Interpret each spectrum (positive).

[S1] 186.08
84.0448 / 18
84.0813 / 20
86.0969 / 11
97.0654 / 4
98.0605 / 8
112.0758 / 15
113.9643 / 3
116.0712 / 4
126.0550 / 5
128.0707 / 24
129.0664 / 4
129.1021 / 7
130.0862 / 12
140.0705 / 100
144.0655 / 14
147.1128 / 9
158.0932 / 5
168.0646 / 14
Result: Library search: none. No formula scored well. By mass alone: 84.0813 C5H10N+. Possible markers: 84.0813 (lysine or pipecolate immonium). It comes off at 0.8 min.

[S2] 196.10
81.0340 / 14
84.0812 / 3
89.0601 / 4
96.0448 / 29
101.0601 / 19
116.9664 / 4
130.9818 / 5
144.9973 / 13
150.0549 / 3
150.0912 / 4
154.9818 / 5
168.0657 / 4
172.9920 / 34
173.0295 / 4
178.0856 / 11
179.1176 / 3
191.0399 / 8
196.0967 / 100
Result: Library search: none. No formula scored well. By mass alone: 89.0601 C4H9O2+. It comes off at 0.8 min.

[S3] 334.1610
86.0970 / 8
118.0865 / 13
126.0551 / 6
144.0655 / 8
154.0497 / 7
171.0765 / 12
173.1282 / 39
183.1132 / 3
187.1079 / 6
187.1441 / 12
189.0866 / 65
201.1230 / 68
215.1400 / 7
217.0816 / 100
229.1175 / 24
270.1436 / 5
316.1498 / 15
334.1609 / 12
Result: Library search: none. No formula scored well. By mass alone: 171.0765 C7H11N2O3+, 154.0497 C7H8NO3+, 144.0655 C6H10NO3+, 126.0551 C6H8NO2+, 118.0865 C5H12NO2+, 86.0970 C5H12N+. It comes off at 0.8 min.

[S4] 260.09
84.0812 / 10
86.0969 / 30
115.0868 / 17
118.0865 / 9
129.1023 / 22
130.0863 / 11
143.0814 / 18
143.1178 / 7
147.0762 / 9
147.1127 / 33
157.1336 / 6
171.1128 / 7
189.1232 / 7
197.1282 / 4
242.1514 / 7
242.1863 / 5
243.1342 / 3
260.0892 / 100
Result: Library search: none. No formula scored well. By mass alone: 171.1128 C8H15N2O2+, 143.1178 C7H15N2O+, 143.0814 C6H11N2O2+, 130.0863 C6H12NO2+, 129.1023 C6H13N2O+, 118.0865 C5H12NO2+, 115.0868 C5H11N2O+, 86.0969 C5H12N+, 84.0812 C5H10N+. Possible markers: 86.0969 (leucine or isoleucine immonium), 84.0812 (lysine or pipecolate immonium). It comes off at 0.8 min.

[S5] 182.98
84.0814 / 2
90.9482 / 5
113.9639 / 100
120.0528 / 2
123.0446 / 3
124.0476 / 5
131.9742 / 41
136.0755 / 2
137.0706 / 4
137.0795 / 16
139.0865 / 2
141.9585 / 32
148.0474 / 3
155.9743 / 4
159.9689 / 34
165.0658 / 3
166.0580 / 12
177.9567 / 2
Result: Reads as inorganic or metal-containing ion. It comes off at 0.9 min.

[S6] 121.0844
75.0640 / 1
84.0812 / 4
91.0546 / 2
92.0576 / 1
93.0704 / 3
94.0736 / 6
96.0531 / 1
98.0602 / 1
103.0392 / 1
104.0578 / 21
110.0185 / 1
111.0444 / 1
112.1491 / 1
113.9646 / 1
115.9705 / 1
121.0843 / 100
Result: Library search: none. No formula scored well. It comes off at 0.9 min.

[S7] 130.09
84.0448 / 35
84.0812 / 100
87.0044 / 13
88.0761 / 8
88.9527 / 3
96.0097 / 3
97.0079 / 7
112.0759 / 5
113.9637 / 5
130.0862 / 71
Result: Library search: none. No formula scored well. It comes off at 0.9 min.

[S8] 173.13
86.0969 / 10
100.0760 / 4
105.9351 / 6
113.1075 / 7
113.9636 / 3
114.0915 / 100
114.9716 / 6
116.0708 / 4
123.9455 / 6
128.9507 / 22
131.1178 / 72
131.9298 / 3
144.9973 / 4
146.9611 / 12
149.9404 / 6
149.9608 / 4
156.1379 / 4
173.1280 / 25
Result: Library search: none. No formula scored well. By mass alone: 131.1178 C6H15N2O+, 114.0915 C6H12NO+, 113.1075 C6H13N2+, 86.0969 C5H12N+. It comes off at 0.9 min.

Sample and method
Species: Homo sapiens
MS platform: Q Exactive
Study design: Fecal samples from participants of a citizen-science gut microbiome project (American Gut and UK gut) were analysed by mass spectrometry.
Method: Q Exactive
Material: feces
Dataset: AMG SeedGrant
Tags: fecal, American gut, uk gut
Accession: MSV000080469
